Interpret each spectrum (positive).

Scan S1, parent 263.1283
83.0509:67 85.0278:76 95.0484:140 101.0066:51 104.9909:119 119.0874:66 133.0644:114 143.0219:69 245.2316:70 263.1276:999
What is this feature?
Ion formula C15H19O4+; adduct and structure open. Observed at 68 s.

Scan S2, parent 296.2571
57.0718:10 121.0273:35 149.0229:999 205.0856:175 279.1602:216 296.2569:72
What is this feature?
Best ion formula, uncertain: C16H35NNaO2+. Another ion of the same compound would help confirm this. Observed at 63 s.

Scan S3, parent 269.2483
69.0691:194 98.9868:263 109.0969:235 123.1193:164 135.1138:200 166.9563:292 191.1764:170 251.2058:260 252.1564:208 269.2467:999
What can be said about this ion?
Best ion formula, uncertain: C17H33O2+. Observed at 66 s.

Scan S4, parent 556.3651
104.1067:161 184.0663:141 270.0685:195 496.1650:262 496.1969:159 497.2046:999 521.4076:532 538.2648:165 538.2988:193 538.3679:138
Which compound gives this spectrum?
Small ions: 104.1067 C5H14NO+. No confident formula. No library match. Observed at 67 s.

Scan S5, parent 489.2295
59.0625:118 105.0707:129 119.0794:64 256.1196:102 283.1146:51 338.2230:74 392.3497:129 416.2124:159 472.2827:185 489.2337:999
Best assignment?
Small ions: 105.0707 C8H9+. No confident formula. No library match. Observed at 91 s.

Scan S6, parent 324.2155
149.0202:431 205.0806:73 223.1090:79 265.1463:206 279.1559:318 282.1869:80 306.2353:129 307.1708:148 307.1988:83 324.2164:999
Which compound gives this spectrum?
Ion formula C18H30NO4+; adduct and structure open. This scan alone may not settle the call. Observed at 66 s.

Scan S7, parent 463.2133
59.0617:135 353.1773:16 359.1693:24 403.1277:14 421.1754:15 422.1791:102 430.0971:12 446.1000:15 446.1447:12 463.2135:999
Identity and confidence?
Best ion formula, uncertain: C24H29FN4NaO3+. Another ion of the same compound would help confirm this. Observed at 59 s.

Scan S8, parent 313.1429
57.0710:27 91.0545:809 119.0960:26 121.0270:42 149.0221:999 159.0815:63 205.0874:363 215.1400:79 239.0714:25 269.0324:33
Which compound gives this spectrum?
Likely Benzyl butyl phthalate, CCCCOC(=O)c1ccccc1C(=O)OCc1ccccc1 or a close isomer (C19H20O4, [M+H]+). Likely class: Benzene and substituted derivatives. Observed at 61 s.
Annotated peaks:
  m/z 91.0545 C7H7+
  m/z 149.0221 C8H5O3+
  m/z 159.0815 C11H11O+
  m/z 205.0874 C12H13O3+
Chance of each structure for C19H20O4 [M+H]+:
  Benzyl butyl phthalate, CCCCOC(=O)c1ccccc1C(=O)OCc1ccccc1: 0.44
  something else: 0.56

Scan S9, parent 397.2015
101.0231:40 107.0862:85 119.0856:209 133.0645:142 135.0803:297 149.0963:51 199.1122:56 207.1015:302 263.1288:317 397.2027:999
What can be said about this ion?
Best ion formula, uncertain: C24H29O5+. Observed at 71 s.
Annotated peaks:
  m/z 101.0231 C4H5O3+
  m/z 107.0862 C8H11+
  m/z 119.0856 C9H11+
  m/z 133.0645 C9H9O+
  m/z 135.0803 C9H11O+
  m/z 149.0963 C10H13O+
  m/z 199.1122 C14H15O+
  m/z 207.1015 C12H15O3+
  m/z 263.1288 C15H19O4+
  m/z 397.2027 C24H29O5+ (precursor)
Chance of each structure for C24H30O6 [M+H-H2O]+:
  Dimethyldibenzylidene sorbitol, Cc1ccc(C2OC3COC(c4ccc(C)c(C)c4)OC3C(C(O)CO)O2)cc1C: 0.10
  Cc1cc(C)cc(C2OC3COC(c4cc(C)cc(C)c4)OC3C(C(O)CO)O2)c1: 0.03
  something else: 0.87

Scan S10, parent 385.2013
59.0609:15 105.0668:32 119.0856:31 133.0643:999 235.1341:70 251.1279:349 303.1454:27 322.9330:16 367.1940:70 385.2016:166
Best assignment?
C23H29O5+; most likely C23H28O5 as [M+H]+. No structure assigned. Observed at 61 s.
Annotated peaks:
  m/z 133.0643 C9H9O+
  m/z 235.1341 C14H19O3+
  m/z 251.1279 C14H19O4+
  m/z 385.2016 C23H29O5+ (precursor)

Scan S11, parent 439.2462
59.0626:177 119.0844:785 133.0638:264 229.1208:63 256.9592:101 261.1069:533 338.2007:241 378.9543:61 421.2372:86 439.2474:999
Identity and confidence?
Formula candidates: C22H35N2O7+, score 0.58; C23H39N2O2S2+, score 0.25. The first would be C22H34N2O7 as [M+H]+. If C22H35N2O7+: main product ions: 261.1069 C10H17N2O6+, 229.1208 C15H17O2+, 133.0638 C9H9O+, 119.0844 C9H11+. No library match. Observed at 66 s.

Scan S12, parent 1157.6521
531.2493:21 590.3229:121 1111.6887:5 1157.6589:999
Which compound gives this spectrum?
Ion formula C60H100N2NaO14P2+; adduct and structure open. Another ion of the same compound would help confirm this. Observed at 75 s.

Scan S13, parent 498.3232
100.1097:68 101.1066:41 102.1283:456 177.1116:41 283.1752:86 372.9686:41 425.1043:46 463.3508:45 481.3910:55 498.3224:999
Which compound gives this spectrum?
Small ions: 102.1283 C6H16N+, 101.1066 C5H13N2+. No confident formula. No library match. Observed at 59 s.

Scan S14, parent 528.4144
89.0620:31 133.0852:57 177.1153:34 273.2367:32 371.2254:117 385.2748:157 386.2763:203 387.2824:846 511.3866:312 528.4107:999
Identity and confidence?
Ion formula C26H58NO9+; adduct and structure open. This scan alone may not settle the call. Observed at 70 s.

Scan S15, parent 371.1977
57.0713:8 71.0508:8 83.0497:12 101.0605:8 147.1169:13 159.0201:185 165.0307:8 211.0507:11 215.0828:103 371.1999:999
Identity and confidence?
Reads as metal adduct ion. Observed at 76 s.

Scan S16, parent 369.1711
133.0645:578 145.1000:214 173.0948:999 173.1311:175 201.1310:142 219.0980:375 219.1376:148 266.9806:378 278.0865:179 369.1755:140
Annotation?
No confident formula. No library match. Observed at 61 s.

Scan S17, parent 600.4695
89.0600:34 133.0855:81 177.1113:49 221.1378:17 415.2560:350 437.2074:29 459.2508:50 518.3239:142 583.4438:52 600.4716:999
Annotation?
Tentatively Polidocanol, CCCCCCCCCCCCOCCOCCOCCOCCOCCOCCOCCOCCOCCO or a related isomer (C30H62O10, [M+NH4]+). Observed at 92 s.
Annotated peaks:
  m/z 89.0600 C4H9O2+
  m/z 133.0855 C6H13O3+
  m/z 177.1113 C8H17O4+
  m/z 221.1378 C10H21O5+
  m/z 415.2560 C18H39O10+
  m/z 583.4438 C30H63O10+ loss of NH3
  m/z 600.4716 C30H66NO10+ (precursor)
Chance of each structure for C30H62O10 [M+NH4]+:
  Polidocanol, CCCCCCCCCCCCOCCOCCOCCOCCOCCOCCOCCOCCOCCO: 0.66
  CCCCCCCCCCC(C)OCCOCCOCCOCCOCCOCCOCCOCCOCCO (in silico): 0.03
  something else: 0.31

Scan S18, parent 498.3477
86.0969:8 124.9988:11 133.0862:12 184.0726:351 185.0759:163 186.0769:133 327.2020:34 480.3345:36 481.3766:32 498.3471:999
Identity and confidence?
Best ion formula, uncertain: C24H51NO7P+. What was isolated is the M+2 isotope of that ion. Observed at 86 s.

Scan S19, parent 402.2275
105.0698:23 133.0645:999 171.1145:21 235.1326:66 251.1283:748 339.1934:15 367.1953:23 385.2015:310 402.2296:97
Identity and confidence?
Best ion formula, uncertain: C23H32NO5+. Observed at 58 s.
Annotated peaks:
  m/z 133.0645 C9H9O+
  m/z 235.1326 C14H19O3+
  m/z 251.1283 C14H19O4+
  m/z 385.2015 C23H29O5+ loss of NH3
  m/z 402.2296 C23H32NO5+ (precursor)

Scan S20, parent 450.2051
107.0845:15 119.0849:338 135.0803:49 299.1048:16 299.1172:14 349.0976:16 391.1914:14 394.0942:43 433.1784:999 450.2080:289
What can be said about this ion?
Neutral losses: NH3 to 433.1784. Formula candidates: C25H28N3O5+, score 0.58; C22H32N3O5S+, score 0.14; C20H33N3NaO5S+, score 0.10. If C25H28N3O5+: fragment formulas: 433.1784 C25H25N2O5+, 135.0803 C9H11O+, 119.0849 C9H11+. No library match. Observed at 59 s.

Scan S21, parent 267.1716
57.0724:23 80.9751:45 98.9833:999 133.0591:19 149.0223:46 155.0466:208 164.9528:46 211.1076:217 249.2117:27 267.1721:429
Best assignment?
[M+H]+ of C12H27O4P, probably Tributyl phosphate, CCCCOP(=O)(OCCCC)OCCCC. Observed at 71 s.
Annotated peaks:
  m/z 98.9833 H4O4P+
  m/z 155.0466 C4H12O4P+
  m/z 211.1076 C8H20O4P+ (piece *OP(=O)(OCCCC)OCCCC)
  m/z 267.1721 C12H28O4P+ (precursor)
Chance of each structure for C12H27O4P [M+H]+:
  Tributyl phosphate, CCCCOP(=O)(OCCCC)OCCCC: 0.78
  Triisobutyl phosphate, CC(C)COP(=O)(OCC(C)C)OCC(C)C: 0.06
  something else: 0.16

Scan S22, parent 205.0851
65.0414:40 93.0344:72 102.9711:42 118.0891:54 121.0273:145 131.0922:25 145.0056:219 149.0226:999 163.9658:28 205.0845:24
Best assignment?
Tentatively Monobutyl phthalate, CCCCOC(=O)c1ccccc1C(=O)O (C12H14O4, [M+H-H2O]+). This scan alone may not settle the call. Observed at 60 s.
Annotated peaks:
  m/z 93.0344 C6H5O+
  m/z 121.0273 C7H5O2+ loss of C5H8O
  m/z 149.0226 C8H5O3+ loss of C4H8
  m/z 205.0845 C12H13O3+ (precursor)
Chance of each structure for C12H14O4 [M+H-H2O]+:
  Monobutyl phthalate, CCCCOC(=O)c1ccccc1C(=O)O: 0.68
  something else: 0.32

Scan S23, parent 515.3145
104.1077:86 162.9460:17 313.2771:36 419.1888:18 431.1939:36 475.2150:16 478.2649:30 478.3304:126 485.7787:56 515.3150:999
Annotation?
Small ions: 104.1077 C5H14NO+. No confident formula. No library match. Observed at 94 s.

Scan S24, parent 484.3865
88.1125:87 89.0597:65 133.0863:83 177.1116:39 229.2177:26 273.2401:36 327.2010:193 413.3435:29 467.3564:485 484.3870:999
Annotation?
Tentatively CCCCCCCCCCOCCOCCOCCOCCOCCOCCOCCO or a related isomer (C24H50O8, [M+NH4]+). Observed at 69 s.
Annotated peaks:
  m/z 89.0597 C4H9O2+
  m/z 133.0863 C6H13O3+
  m/z 177.1116 C8H17O4+
  m/z 229.2177 C14H29O2+
  m/z 327.2010 C14H31O8+
  m/z 467.3564 C24H51O8+ loss of NH3
  m/z 484.3870 C24H54NO8+ (precursor)
Chance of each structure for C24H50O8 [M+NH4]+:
  CCCCCCCCCCOCCOCCOCCOCCOCCOCCOCCO: 0.54
  CC(C)CCCCCCCOCCOCCOCCOCCOCCOCCOCCO: 0.06
  something else: 0.40

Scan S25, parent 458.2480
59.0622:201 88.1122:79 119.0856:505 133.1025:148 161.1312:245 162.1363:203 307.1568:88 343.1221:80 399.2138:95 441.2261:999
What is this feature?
Small ions: 119.0856 C9H11+, 88.1122 C5H14N+. No confident formula. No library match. Observed at 62 s.

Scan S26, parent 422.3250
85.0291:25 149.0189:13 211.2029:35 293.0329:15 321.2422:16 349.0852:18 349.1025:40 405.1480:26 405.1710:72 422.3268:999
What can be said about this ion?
Small ions: 85.0291 C4H5O2+. No confident formula. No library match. Observed at 66 s.

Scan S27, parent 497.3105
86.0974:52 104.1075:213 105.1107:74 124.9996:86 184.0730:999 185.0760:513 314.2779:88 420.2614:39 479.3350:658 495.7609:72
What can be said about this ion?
Small ions: 104.1075 C5H14NO+, 86.0974 C5H12N+. No confident formula. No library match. Observed at 91 s.

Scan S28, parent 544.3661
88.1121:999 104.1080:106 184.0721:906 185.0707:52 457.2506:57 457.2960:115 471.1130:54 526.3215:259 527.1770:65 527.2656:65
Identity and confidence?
Small ions: 104.1080 C5H14NO+, 88.1121 C5H14N+. No confident formula. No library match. Observed at 62 s.

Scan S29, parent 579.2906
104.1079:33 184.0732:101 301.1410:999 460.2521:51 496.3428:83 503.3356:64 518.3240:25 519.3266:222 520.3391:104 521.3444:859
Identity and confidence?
Best ion formula, uncertain: C32H44NaO8+. This scan alone may not settle the call. Observed at 92 s.

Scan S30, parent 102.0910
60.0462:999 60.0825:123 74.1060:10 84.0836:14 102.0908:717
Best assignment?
Best ion formula, uncertain: C5H12NO+. Observed at 63 s.

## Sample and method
Species: Mus musculus
Study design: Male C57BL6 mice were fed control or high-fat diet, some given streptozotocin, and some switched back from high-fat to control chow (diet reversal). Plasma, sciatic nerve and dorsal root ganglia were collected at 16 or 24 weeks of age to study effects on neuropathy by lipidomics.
Sample: time: 24 weeks of age; material: plasma; treatment: high-fat diet plus streptozotocin; strain: C57BL/6
Study: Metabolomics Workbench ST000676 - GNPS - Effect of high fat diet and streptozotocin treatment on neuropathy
